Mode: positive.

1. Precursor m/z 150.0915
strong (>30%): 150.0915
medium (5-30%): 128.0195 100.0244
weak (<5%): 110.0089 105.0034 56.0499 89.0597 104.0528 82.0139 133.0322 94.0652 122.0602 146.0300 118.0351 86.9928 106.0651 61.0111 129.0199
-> Best ion formula, uncertain: C9H12NO+. This ion alone may not settle the call. tR 25 s.

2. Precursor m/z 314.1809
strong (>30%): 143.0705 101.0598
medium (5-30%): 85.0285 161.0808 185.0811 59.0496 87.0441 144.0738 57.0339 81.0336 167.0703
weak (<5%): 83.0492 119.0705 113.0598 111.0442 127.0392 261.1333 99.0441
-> Likely formula C12H24O8 ([M+NH4]+, ion C12H28NO8+). tR 25 s.
Assigned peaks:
57.0339 C3H5O+
59.0496 C3H7O+
81.0336 C5H5O+
83.0492 C5H7O+
85.0285 C4H5O2+
87.0441 C4H7O2+
101.0598 C5H9O2+
111.0442 C6H7O2+
113.0598 C6H9O2+
119.0705 C5H11O3+
143.0705 C7H11O3+
161.0808 C7H13O4+
167.0703 C9H11O3+
185.0811 C9H13O4+

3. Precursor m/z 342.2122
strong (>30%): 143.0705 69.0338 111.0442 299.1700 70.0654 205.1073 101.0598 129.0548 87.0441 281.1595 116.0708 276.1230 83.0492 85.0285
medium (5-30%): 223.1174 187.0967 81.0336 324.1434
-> Best ion formula, uncertain: C14H32NO8+. A better scan would help confirm this. tR 25 s.
Assigned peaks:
69.0338 C4H5O+
81.0336 C5H5O+
83.0492 C5H7O+
85.0285 C4H5O2+
87.0441 C4H7O2+
101.0598 C5H9O2+
111.0442 C6H7O2+
129.0548 C6H9O3+
143.0705 C7H11O3+
187.0967 C9H15O4+
223.1174 C9H19O6+
281.1595 C12H25O7+
299.1700 C12H27O8+

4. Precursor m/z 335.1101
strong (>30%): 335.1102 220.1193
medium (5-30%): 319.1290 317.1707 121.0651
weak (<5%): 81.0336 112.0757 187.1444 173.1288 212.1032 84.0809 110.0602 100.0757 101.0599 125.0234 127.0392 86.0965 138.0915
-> Best ion formula, uncertain: C12H24KO8+. This ion alone may not settle the call. tR 26 s.

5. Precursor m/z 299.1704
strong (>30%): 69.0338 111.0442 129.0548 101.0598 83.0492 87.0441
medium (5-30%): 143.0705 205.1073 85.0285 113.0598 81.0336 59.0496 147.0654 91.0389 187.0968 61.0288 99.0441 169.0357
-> Best ion formula, uncertain: C12H27O8+. tR 26 s.
Assigned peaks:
59.0496 C3H7O+
61.0288 C2H5O2+
69.0338 C4H5O+
81.0336 C5H5O+
83.0492 C5H7O+
85.0285 C4H5O2+
87.0441 C4H7O2+
91.0389 C3H7O3+
99.0441 C5H7O2+
101.0598 C5H9O2+
111.0442 C6H7O2+
113.0598 C6H9O2+
129.0548 C6H9O3+
143.0705 C7H11O3+
147.0654 C6H11O4+
187.0968 C9H15O4+
205.1073 C9H17O5+

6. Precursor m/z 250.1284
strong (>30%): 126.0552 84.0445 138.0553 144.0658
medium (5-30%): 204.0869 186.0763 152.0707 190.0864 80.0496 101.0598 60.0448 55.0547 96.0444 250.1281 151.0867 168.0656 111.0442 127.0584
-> Tentatively CCOC1OC(CO)C(O)C(O)C1NC(C)=O (C10H19NO6, [M+H]+). tR 28 s.
Candidates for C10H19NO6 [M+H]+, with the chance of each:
CCOC1OC(CO)C(O)C(O)C1NC(C)=O (0.67)
none of these (0.33)
Assigned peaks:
55.0547 C4H7+
60.0448 C2H6NO+
80.0496 C5H6N+
84.0445 C4H6NO+
96.0444 C5H6NO+
101.0598 C5H9O2+
111.0442 C6H7O2+
126.0552 C6H8NO2+
138.0553 C7H8NO2+
144.0658 C6H10NO3+
152.0707 C8H10NO2+
168.0656 C8H10NO3+
186.0763 C8H12NO4+
204.0869 C8H14NO5+
250.1281 C10H20NO6+ precursor

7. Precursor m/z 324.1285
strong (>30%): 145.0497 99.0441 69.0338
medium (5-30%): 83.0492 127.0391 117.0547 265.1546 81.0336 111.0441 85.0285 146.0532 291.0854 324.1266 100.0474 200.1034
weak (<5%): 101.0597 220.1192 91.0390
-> Likely formula C12H18O9 ([M+NH4]+, ion C12H22NO9+). tR 28 s.
Assigned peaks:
69.0338 C4H5O+
81.0336 C5H5O+
83.0492 C5H7O+
85.0285 C4H5O2+
91.0390 C3H7O3+
99.0441 C5H7O2+
101.0597 C5H9O2+
111.0441 C6H7O2+
117.0547 C5H9O3+
127.0391 C6H7O3+
145.0497 C6H9O4+
324.1266 C12H22NO9+ precursor

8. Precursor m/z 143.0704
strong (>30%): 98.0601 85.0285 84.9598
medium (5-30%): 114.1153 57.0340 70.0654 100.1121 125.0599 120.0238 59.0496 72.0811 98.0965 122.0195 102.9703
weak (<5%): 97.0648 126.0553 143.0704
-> Mass differences fit H2O to 125.0599. By mass alone: 125.0599 C7H9O2+, 98.0601 C5H8NO+, 85.0285 C4H5O2+, 70.0654 C4H8N+, 59.0496 C3H7O+, 57.0340 C3H5O+. Possible markers: 70.0654 (proline immonium). tR 29 s.
